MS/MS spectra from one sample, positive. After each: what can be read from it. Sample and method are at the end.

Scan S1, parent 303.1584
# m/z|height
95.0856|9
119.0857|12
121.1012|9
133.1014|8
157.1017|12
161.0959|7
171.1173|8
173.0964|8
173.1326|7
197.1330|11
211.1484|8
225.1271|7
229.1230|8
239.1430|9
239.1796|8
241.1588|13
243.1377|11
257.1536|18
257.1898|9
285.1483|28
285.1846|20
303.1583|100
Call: Small ions: 173.1326 C13H17+, 171.1173 C13H15+, 161.0959 C11H13O+, 157.1017 C12H13+, 133.1014 C10H13+, 121.1012 C9H13+, 119.0857 C9H11+, 95.0856 C7H11+. Retention 472 s.

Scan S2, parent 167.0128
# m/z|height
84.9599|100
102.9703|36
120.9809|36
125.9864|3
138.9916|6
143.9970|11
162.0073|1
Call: Reads as inorganic or metal-containing ion. Retention 497 s.

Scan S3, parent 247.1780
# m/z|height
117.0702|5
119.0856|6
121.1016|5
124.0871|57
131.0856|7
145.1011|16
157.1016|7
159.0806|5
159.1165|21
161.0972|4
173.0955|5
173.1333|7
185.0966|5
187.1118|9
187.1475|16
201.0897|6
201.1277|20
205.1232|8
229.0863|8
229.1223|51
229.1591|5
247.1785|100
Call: Small ions: 121.1016 C9H13+. Retention 506 s.

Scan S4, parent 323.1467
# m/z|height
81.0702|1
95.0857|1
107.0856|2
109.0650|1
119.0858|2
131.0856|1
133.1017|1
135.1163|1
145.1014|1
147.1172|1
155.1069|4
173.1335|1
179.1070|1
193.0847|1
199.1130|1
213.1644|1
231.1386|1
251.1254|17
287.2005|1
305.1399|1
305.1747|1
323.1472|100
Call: Small ions: 155.1069 C9H15O2+, 147.1172 C11H15+, 133.1017 C10H13+, 131.0856 C10H11+, 119.0858 C9H11+, 109.0650 C7H9O+, 107.0856 C8H11+, 95.0857 C7H11+, 81.0702 C6H9+. Retention 561 s.

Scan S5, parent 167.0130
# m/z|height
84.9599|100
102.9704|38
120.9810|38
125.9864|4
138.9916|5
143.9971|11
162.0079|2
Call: Reads as inorganic or metal-containing ion. Retention 555 s.

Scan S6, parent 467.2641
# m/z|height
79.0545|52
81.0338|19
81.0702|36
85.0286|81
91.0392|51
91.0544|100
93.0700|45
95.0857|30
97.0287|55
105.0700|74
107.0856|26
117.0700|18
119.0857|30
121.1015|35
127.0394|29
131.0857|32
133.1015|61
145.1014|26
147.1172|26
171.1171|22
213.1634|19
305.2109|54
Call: Small ions: 171.1171 C13H15+, 147.1172 C11H15+, 133.1015 C10H13+, 131.0857 C10H11+, 127.0394 C6H7O3+, 121.1015 C9H13+, 119.0857 C9H11+, 117.0700 C9H9+, 107.0856 C8H11+, 105.0700 C8H9+, 97.0287 C5H5O2+, 95.0857 C7H11+, 93.0700 C7H9+, 91.0544 C7H7+, 91.0392 C3H7O3+, 85.0286 C4H5O2+, 81.0702 C6H9+, 81.0338 C5H5O+, 79.0545 C6H7+. Possible markers: 91.0544 (benzyl or tropylium). Retention 549 s.

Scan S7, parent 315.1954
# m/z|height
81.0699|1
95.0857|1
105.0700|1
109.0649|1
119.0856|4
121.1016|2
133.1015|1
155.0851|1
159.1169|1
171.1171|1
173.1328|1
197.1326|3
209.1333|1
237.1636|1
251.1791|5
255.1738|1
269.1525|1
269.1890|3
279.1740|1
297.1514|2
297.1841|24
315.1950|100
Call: Small ions: 171.1171 C13H15+, 159.1169 C12H15+, 133.1015 C10H13+, 121.1016 C9H13+, 119.0856 C9H11+, 109.0649 C7H9O+, 95.0857 C7H11+. Retention 565 s.

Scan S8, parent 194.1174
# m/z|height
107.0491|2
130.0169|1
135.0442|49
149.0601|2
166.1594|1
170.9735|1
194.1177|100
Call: No confident match or formula. Retention 477 s.

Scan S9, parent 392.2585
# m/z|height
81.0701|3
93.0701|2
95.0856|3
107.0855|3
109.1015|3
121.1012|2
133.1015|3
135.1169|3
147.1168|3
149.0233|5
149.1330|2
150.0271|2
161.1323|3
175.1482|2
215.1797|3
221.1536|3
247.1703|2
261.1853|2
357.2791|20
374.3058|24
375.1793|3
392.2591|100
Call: Small ions: 161.1323 C12H17+, 149.1330 C11H17+, 147.1168 C11H15+, 135.1169 C10H15+, 133.1015 C10H13+, 121.1012 C9H13+, 109.1015 C8H13+, 107.0855 C8H11+, 95.0856 C7H11+, 93.0701 C7H9+, 81.0701 C6H9+. Retention 470 s.

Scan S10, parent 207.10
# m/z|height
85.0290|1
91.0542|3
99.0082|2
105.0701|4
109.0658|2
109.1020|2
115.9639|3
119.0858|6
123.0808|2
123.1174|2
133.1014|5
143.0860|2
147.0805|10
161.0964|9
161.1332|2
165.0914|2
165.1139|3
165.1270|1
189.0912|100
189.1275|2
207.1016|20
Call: Small ions: 133.1014 C10H13+, 119.0858 C9H11+. Retention 563 s.

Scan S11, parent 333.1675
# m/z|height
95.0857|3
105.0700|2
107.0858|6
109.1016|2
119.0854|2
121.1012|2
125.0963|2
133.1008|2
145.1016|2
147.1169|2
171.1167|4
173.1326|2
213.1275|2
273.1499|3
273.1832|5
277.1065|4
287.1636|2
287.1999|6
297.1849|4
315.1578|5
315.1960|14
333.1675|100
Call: Small ions: 173.1326 C13H17+, 171.1167 C13H15+, 147.1169 C11H15+, 125.0963 C8H13O+, 121.1012 C9H13+, 119.0854 C9H11+, 109.1016 C8H13+, 107.0858 C8H11+, 105.0700 C8H9+, 95.0857 C7H11+. Retention 554 s.

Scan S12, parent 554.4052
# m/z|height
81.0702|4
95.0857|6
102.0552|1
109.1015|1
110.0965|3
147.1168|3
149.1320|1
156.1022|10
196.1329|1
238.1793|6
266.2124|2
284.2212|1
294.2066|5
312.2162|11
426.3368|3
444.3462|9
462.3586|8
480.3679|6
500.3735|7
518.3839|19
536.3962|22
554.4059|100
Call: Small ions: 156.1022 C8H14NO2+, 147.1168 C11H15+, 110.0965 C7H12N+, 109.1015 C8H13+, 102.0552 C4H8NO2+, 95.0857 C7H11+, 81.0702 C6H9+. Retention 502 s.

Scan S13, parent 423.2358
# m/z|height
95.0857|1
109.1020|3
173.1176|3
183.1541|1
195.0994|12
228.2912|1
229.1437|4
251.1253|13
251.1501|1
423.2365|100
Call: Small ions: 173.1176 C9H17O3+, 95.0857 C7H11+. Retention 563 s.

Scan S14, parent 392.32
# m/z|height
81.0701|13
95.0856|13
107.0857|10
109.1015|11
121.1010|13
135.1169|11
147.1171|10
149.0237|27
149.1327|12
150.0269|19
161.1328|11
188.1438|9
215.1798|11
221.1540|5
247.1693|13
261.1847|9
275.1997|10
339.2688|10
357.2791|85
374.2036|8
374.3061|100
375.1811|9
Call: Small ions: 161.1328 C12H17+, 149.1327 C11H17+, 147.1171 C11H15+, 135.1169 C10H15+, 121.1010 C9H13+, 109.1015 C8H13+, 107.0857 C8H11+, 95.0856 C7H11+, 81.0701 C6H9+. Retention 470 s.

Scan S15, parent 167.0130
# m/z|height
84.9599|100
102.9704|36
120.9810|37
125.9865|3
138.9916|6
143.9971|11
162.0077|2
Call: Reads as inorganic or metal-containing ion. Retention 523 s.

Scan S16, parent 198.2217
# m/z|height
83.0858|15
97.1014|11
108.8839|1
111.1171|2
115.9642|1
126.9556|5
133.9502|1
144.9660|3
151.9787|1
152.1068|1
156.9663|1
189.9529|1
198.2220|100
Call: Small ions: 111.1171 C8H15+, 97.1014 C7H13+, 83.0858 C6H11+. Retention 513 s.

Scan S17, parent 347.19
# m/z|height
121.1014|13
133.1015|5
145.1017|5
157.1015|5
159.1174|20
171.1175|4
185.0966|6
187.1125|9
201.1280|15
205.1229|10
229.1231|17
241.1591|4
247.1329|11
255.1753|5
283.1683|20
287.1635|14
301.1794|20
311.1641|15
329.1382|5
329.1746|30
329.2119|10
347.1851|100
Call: Small ions: 171.1175 C13H15+, 159.1174 C12H15+, 157.1015 C12H13+, 133.1015 C10H13+, 121.1014 C9H13+. Retention 516 s.

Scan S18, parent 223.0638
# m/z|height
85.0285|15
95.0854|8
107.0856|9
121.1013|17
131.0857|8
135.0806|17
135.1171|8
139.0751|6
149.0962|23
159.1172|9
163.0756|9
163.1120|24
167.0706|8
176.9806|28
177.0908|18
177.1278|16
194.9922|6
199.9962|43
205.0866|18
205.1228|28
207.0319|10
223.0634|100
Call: Small ions: 135.0806 C9H11O+, 131.0857 C10H11+, 107.0856 C8H11+, 95.0854 C7H11+, 85.0285 C4H5O2+. Retention 487 s.

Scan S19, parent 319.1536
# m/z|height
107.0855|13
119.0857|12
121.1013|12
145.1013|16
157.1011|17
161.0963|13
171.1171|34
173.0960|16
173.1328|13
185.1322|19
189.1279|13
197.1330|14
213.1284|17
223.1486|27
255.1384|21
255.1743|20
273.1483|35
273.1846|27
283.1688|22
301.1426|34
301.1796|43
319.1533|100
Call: Small ions: 173.1328 C13H17+, 171.1171 C13H15+, 157.1011 C12H13+, 121.1013 C9H13+, 119.0857 C9H11+, 107.0855 C8H11+. Retention 471 s.

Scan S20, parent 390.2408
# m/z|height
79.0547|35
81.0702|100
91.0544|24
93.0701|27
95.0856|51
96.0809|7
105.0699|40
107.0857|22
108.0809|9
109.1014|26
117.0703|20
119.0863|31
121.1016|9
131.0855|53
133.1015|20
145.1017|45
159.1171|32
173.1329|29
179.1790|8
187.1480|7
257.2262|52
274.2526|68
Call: Small ions: 173.1329 C13H17+, 159.1171 C12H15+, 133.1015 C10H13+, 131.0855 C10H11+, 121.1016 C9H13+, 117.0703 C9H9+, 109.1014 C8H13+, 108.0809 C7H10N+, 107.0857 C8H11+, 105.0699 C8H9+, 96.0809 C6H10N+, 95.0856 C7H11+, 93.0701 C7H9+, 91.0544 C7H7+, 81.0702 C6H9+, 79.0547 C6H7+. Possible markers: 91.0544 (benzyl or tropylium). Retention 563 s.

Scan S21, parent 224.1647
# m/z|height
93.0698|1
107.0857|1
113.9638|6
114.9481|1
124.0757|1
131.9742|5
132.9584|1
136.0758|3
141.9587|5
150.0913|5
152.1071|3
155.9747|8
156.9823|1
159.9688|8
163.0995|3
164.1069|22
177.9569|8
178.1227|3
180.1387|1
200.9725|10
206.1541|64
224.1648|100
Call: Small ions: 164.1069 C10H14NO+, 152.1071 C9H14NO+, 150.0913 C9H12NO+, 136.0758 C8H10NO+. Retention 478 s.

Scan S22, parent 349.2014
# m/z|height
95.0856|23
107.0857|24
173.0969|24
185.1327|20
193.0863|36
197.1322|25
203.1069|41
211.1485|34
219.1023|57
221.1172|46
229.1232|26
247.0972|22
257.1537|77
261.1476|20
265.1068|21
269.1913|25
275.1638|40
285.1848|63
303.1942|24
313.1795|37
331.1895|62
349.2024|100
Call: Small ions: 107.0857 C8H11+, 95.0856 C7H11+. Retention 530 s.

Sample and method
Source given for the study: environmental samples
MS platform: Q Exactive
Method: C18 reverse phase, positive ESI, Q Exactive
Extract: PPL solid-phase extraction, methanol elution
Material: seawater dissolved organic matter
Study: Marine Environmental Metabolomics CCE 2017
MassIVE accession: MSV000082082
